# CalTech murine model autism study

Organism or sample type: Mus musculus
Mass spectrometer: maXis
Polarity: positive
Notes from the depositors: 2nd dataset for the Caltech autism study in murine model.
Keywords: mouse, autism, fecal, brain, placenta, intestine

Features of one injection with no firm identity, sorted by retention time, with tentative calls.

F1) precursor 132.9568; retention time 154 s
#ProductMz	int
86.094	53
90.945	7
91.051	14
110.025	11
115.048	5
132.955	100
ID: Losses from the precursor: C2H2O to 90.945. No formula scored well. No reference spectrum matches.

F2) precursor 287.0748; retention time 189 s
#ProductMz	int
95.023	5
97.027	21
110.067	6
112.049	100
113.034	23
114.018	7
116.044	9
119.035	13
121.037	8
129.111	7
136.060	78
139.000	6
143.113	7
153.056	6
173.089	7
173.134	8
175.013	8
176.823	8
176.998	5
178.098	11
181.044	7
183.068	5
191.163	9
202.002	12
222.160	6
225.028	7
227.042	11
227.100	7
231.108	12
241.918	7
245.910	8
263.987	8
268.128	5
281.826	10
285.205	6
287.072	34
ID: No formula scored well. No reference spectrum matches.

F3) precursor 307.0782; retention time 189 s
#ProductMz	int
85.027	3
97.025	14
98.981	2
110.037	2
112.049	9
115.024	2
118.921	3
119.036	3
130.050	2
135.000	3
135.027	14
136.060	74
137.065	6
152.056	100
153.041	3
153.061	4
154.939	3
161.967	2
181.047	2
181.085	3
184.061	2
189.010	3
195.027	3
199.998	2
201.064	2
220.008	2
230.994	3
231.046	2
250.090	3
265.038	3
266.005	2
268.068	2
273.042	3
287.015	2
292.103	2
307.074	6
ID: No formula scored well. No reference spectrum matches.

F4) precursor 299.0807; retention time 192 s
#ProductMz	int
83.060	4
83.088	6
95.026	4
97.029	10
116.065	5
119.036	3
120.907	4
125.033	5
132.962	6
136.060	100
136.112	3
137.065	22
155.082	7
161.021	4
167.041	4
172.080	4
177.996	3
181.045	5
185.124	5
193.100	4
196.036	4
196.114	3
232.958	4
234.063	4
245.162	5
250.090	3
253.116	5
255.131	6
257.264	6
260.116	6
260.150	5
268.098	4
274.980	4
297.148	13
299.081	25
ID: Formula candidates: C11H15N4O4S+ 0.09. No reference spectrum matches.

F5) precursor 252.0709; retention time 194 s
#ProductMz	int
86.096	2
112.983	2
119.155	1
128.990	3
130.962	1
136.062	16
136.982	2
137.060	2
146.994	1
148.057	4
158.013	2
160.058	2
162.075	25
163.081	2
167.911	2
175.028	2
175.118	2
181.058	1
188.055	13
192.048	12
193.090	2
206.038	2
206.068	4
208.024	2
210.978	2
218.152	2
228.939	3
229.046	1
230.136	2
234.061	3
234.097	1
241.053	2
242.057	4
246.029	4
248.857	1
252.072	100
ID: Losses from the precursor: C2H4O2 to 192.048, CH2O2 + H2O to 188.055. No formula scored well. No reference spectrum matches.

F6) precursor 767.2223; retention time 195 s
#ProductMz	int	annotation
136.059	1
138.076	1
162.074	5	C6H12NO4+
188.053	4
192.055	2
206.067	3
212.968	2
234.063	2
235.062	1
252.071	58
253.073	6
254.069	1
320.799	1
337.835	1
382.318	1
384.114	100
385.114	17
386.118	2
387.663	1
445.150	1
569.039	1
579.288	1
763.954	1
764.018	1
765.349	1
ID: [2M+H]+ of C14H17N5O8; best candidate, uncertain: S-N6-succinyladenosine, O=C(O)CC(Nc1ncnc2c1ncn2C1OC(CO)C(O)C1O)C(=O)O. Another ion of the same compound would help confirm this.

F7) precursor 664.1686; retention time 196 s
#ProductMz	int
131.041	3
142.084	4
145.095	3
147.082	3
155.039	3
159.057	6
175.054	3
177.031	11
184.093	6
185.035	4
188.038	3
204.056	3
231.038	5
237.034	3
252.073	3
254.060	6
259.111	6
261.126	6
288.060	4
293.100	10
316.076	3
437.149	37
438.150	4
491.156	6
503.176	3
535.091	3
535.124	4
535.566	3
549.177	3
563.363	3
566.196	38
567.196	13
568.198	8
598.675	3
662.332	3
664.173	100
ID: Losses from the precursor: C5H7NO3 to 535.124. No formula scored well. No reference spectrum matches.

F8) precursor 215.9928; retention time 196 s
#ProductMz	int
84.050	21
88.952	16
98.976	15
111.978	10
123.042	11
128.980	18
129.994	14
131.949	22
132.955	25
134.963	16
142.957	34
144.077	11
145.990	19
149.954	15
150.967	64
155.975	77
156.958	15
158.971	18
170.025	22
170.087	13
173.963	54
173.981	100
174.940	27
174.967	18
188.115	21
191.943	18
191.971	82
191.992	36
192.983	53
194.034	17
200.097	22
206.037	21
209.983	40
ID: Likely inorganic or metal-containing ion. A better scan would help confirm this.

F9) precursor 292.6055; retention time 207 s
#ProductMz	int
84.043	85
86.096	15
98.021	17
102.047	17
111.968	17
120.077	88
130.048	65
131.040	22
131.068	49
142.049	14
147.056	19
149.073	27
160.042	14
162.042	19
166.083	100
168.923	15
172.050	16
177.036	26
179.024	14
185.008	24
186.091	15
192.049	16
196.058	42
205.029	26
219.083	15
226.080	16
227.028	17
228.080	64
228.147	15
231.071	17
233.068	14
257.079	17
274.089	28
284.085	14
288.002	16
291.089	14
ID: No formula scored well. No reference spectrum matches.

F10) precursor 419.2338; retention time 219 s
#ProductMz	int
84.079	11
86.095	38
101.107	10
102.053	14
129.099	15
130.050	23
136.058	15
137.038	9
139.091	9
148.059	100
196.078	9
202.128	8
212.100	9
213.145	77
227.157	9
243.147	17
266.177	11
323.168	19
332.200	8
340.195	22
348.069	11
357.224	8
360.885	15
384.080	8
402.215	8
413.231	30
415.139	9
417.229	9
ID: No formula scored well. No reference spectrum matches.

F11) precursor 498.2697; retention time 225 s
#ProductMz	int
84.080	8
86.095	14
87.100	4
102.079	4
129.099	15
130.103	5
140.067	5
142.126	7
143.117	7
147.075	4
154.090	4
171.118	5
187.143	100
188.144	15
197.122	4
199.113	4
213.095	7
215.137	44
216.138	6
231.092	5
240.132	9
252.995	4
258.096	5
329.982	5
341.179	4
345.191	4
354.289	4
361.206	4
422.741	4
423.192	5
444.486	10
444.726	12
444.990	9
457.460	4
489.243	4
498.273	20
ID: No formula scored well. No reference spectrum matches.

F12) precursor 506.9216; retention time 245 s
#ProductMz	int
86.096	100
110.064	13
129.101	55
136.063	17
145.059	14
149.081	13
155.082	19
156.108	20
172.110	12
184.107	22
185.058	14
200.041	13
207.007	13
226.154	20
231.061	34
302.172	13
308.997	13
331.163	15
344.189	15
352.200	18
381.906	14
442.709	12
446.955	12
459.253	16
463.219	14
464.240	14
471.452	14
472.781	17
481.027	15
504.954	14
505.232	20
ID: No formula scored well. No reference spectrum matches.

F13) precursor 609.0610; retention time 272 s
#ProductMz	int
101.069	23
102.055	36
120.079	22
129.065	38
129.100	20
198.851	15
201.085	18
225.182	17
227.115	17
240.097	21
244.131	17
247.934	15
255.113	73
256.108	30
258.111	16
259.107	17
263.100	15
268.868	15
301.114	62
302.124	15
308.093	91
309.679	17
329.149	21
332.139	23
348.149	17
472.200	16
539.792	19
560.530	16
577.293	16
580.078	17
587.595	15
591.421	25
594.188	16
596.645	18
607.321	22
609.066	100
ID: No formula scored well. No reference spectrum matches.

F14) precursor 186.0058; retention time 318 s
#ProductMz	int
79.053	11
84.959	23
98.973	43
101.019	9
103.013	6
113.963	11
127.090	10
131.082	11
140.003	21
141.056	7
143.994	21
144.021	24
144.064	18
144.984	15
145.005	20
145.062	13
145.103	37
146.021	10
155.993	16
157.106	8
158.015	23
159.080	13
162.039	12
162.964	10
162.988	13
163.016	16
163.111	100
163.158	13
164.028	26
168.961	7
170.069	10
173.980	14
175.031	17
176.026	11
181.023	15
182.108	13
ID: Losses from the precursor: CH2O to 155.993, C2H2O to 143.994. No formula scored well. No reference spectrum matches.

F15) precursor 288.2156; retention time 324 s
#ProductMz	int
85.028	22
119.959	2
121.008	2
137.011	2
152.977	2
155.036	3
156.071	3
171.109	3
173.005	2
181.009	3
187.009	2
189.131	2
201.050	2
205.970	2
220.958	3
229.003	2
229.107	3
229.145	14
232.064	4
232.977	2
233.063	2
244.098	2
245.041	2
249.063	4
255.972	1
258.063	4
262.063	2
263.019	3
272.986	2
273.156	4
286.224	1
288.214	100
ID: Ion formula C15H30NO4+; adduct and structure open.

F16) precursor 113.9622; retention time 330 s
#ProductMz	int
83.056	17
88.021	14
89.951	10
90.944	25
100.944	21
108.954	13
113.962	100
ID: Likely inorganic or metal-containing ion.
